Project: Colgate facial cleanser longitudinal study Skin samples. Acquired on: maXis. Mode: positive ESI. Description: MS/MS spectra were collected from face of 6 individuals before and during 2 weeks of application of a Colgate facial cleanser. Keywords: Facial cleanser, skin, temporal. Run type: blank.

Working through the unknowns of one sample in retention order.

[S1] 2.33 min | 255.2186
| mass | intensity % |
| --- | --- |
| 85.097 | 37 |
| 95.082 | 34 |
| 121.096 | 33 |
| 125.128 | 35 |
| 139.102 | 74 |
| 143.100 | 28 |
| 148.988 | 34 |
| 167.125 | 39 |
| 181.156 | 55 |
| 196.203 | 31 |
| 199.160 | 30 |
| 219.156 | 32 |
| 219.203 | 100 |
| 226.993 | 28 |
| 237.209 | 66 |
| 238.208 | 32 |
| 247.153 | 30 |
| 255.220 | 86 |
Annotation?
Mass differences fit H2O to 237.209.

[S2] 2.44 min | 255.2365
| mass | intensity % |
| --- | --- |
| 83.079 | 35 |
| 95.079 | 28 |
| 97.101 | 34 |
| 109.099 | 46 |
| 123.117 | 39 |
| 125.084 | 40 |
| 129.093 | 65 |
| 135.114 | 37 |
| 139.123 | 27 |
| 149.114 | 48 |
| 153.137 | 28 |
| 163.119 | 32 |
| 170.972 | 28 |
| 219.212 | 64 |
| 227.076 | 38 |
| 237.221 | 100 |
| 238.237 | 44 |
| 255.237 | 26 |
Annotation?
Unknown.

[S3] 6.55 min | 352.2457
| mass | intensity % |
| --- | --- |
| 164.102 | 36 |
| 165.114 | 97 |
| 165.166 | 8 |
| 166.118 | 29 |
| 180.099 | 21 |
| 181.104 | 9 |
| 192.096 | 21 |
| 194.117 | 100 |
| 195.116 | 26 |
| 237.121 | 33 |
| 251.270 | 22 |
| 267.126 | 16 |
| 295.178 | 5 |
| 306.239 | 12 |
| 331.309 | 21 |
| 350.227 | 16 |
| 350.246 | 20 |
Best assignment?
Mass differences fit CH2O2 to 306.239.

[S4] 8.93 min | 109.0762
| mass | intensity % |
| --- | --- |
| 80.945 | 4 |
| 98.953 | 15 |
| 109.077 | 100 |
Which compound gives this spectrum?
Tentative composition C6H9N2+. This scan alone may not settle the call.
